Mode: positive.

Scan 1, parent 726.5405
mz:95.0819 int:23
mz:116.0593 int:15
mz:124.1229 int:14
mz:146.9859 int:20
mz:161.1355 int:16
mz:163.1486 int:16 C12H19+
mz:184.0732 int:100
mz:191.1428 int:14 C13H19O+
mz:300.0105 int:15
mz:337.2720 int:40 C21H37O3+
mz:339.2822 int:29
mz:339.3233 int:18 C22H43O2+
mz:363.2863 int:22
mz:365.3002 int:19
mz:379.2938 int:15
mz:390.2777 int:21
mz:430.3062 int:14 C23H45NO4P+
mz:523.4658 int:32
mz:542.4964 int:37
mz:545.4503 int:32
mz:583.5146 int:13
mz:585.5174 int:20
mz:587.5312 int:17
mz:588.5350 int:17 C38H70NO3+
mz:589.5576 int:20 C39H73O3+
mz:659.2778 int:19
mz:667.4509 int:17
mz:669.4553 int:22
Best ion formula, uncertain: C41H77NO7P+. A better scan would help confirm this. Elutes at 8.6 min.

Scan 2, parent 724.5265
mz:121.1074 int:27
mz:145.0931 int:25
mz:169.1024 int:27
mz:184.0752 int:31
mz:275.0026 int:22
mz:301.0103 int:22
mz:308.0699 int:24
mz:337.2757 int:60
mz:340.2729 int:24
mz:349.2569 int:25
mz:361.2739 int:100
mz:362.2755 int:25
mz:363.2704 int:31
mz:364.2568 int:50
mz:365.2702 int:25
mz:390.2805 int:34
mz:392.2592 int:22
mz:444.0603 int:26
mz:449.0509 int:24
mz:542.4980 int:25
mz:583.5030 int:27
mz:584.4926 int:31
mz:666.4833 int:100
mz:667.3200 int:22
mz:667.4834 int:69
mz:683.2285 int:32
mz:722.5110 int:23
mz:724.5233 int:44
Best ion formula, uncertain: C41H75NO7P+. Elutes at 10.0 min.

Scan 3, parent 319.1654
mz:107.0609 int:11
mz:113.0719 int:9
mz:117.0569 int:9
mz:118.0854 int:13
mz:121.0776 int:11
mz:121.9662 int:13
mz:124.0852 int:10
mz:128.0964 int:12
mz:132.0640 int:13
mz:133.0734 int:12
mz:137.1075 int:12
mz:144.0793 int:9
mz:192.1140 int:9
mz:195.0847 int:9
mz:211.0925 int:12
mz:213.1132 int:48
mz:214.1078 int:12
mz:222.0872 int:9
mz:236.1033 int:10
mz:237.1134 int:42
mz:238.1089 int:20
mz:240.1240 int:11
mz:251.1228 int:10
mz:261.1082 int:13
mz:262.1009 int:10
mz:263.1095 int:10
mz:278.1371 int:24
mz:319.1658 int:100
By mass alone: 137.1075 C8H13N2+, 118.0854 C5H12NO2+, 113.0719 C5H9N2O+. Ranked ion formulas (unconfirmed): C17H23N2O4+ (score 0.26, explains 56%). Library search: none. Elutes at 13.2 min.

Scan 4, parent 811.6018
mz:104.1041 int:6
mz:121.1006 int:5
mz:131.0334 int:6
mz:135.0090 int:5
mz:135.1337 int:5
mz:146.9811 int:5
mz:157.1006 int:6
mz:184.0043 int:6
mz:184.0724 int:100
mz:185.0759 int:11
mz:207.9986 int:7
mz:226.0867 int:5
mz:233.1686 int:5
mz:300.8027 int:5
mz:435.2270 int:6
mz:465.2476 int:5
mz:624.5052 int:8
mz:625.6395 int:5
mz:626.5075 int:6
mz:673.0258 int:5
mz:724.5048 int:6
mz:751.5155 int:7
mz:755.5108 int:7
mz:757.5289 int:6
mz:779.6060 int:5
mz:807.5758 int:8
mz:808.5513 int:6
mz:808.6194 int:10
A weak lead: PC 38:4, C46H84NO8P, [M+H]+. The selected precursor is its M+1 isotope peak. Elutes at 10.2 min.

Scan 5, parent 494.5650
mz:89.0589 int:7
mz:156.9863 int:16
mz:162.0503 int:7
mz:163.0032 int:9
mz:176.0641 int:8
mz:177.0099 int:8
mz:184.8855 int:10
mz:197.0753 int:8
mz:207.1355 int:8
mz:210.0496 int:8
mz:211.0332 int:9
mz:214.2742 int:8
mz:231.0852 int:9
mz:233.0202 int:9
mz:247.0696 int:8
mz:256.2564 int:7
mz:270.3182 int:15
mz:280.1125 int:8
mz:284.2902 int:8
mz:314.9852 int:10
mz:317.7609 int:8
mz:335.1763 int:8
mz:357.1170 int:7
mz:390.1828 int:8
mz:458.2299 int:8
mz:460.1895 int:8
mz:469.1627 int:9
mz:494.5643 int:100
Best ion formula, uncertain: C34H72N+. Elutes at 11.1 min.

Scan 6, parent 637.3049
mz:99.0496 int:8
mz:101.0959 int:7 C6H13O+
mz:115.0538 int:7 C9H7+
mz:133.1009 int:12 C10H13+
mz:147.1203 int:12
mz:168.0448 int:10
mz:175.0159 int:8 C6H8O4P+
mz:184.0705 int:7
mz:185.8236 int:7
mz:189.1683 int:7
mz:227.0442 int:8
mz:239.0483 int:21
mz:337.0235 int:24
mz:349.2116 int:7 C17H34O5P+
mz:356.0429 int:7
mz:393.0870 int:56 C15H23O8P2+
mz:394.0941 int:17 C15H24O8P2+•
mz:446.1900 int:7
mz:449.1465 int:10 C19H31O8P2+
mz:469.1155 int:7 C21H27O8P2+
mz:470.1258 int:7
mz:525.1813 int:43 C25H35O8P2+
mz:526.1805 int:13
mz:527.1993 int:8 C25H37O8P2+
mz:581.2392 int:100 C29H43O8P2+ (loss of C4H8)
mz:582.2428 int:29
mz:583.2563 int:9 C29H45O8P2+ (loss of C4H6)
mz:637.3075 int:45 C33H51O8P2+ precursor
Best ion formula, uncertain: C33H51O8P2+. Elutes at 8.6 min.
Structure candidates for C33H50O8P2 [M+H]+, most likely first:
- CC(C)(C)c1ccc(OP2(=O)OCC3(CO2)COP(=O)(Oc2ccc(C(C)(C)C)cc2C(C)(C)C)OC3)c(C(C)(C)C)c1 47%
- other 53%

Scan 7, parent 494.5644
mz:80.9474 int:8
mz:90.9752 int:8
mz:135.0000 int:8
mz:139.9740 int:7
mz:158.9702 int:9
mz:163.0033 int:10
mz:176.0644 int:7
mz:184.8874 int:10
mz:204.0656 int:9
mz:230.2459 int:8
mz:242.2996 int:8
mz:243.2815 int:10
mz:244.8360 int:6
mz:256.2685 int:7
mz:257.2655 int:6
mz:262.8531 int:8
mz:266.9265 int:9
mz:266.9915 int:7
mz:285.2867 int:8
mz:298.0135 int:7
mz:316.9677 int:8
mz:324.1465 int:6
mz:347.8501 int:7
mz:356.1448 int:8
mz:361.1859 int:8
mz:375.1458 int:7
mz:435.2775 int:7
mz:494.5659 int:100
Best ion formula, uncertain: C34H72N+. A better scan would help confirm this. Elutes at 11.2 min.

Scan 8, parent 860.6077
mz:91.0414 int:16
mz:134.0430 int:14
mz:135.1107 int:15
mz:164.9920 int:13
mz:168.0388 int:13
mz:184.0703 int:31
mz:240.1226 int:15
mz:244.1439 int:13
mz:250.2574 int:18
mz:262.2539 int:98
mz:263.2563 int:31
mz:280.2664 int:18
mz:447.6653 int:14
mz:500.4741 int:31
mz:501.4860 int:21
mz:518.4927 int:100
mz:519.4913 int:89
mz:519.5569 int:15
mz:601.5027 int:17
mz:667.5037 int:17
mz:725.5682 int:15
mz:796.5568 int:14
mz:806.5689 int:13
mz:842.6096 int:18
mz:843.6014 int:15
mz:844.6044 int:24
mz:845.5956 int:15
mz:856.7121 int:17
Formula: undetermined. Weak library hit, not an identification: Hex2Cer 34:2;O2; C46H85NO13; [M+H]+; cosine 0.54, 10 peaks. Elutes at 9.7 min.

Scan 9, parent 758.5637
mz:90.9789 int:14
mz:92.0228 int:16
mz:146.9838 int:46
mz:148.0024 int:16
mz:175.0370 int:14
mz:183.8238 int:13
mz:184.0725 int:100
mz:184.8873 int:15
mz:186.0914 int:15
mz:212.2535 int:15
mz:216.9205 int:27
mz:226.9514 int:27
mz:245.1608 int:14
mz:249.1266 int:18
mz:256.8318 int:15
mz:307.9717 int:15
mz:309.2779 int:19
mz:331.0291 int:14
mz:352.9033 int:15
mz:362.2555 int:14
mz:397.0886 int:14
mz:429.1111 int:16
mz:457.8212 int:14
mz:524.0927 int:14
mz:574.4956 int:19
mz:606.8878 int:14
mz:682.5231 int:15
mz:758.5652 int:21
Best ion formula, uncertain: C42H81NO8P+. A better scan would help confirm this. Elutes at 11.7 min.

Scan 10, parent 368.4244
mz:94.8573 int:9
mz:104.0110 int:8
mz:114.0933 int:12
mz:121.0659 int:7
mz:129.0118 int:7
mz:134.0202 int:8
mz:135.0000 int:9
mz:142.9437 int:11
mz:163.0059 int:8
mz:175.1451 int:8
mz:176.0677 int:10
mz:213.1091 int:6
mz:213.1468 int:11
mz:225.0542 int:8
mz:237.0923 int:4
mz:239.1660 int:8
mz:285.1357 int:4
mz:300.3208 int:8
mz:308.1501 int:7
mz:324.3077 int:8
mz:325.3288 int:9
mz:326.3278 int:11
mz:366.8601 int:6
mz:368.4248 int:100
Best ion formula, uncertain: C25H54N+. Elutes at 10.7 min.

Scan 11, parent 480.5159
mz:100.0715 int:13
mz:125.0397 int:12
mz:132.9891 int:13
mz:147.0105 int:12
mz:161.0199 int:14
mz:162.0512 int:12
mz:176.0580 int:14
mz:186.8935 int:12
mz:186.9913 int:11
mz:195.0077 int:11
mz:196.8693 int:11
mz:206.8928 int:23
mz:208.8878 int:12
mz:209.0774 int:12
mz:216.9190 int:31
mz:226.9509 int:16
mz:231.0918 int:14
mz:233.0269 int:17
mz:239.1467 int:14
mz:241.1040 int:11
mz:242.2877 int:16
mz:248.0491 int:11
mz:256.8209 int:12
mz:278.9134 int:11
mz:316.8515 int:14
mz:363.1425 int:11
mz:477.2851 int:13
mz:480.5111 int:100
Best ion formula, uncertain: C32H66NO+. A better scan would help confirm this. Some main peaks are unassigned, so the spectrum may be mixed. Elutes at 11.5 min.

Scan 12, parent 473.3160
mz:133.0963 int:9 C5H13N2O2+
mz:142.0606 int:9
mz:162.0425 int:7
mz:171.0854 int:9
mz:173.0421 int:9
mz:175.0527 int:7
mz:189.1115 int:8
mz:197.9998 int:7
mz:249.0645 int:41 C15H9N2O2+
mz:250.0690 int:7
mz:251.0693 int:7
mz:276.8710 int:9
mz:296.8953 int:6
mz:300.3719 int:8
mz:303.8375 int:7
mz:304.0697 int:7
mz:305.1293 int:75 C19H17N2O2+
mz:305.8853 int:6
mz:306.1361 int:9
mz:344.1592 int:6
mz:345.9058 int:8
mz:361.1931 int:100 C23H25N2O2+
mz:361.2533 int:16 C26H33O+
mz:362.1342 int:7
mz:362.1948 int:41
mz:363.1956 int:17
mz:417.2544 int:23 C27H33N2O2+ (loss of C4H8)
mz:419.2560 int:9
Best ion formula, uncertain: C31H41N2O2+. Another ion of the same compound would help confirm this. Elutes at 9.7 min.

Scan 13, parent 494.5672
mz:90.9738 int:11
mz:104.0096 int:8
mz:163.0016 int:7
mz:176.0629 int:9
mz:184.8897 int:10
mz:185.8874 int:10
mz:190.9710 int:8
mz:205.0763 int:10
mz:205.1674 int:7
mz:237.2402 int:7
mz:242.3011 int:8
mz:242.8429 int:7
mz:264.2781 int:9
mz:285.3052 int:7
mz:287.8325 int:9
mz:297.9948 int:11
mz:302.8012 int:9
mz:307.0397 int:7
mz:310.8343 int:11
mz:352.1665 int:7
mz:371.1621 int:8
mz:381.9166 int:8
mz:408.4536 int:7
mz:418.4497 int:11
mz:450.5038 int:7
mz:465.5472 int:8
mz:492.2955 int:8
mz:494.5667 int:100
Best ion formula, uncertain: C34H72N+. A better scan would help confirm this. Elutes at 11.3 min.

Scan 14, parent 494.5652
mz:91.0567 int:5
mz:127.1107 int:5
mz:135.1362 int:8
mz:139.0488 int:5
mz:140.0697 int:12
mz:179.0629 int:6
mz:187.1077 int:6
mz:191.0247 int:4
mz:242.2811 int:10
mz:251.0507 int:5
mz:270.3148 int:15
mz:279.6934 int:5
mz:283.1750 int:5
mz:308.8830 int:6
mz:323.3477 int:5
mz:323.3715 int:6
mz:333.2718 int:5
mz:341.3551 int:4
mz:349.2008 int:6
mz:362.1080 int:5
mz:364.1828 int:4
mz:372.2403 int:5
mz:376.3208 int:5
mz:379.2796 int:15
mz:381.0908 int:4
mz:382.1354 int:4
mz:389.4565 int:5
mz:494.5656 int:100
Best ion formula, uncertain: C34H72N+. Elutes at 8.5 min.

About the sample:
Sample origin: Homo sapiens
Instrument: maXis
Material: sputum
Method: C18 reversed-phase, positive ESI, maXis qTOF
Title: Cross Sectional CF Sputum Samples
MassIVE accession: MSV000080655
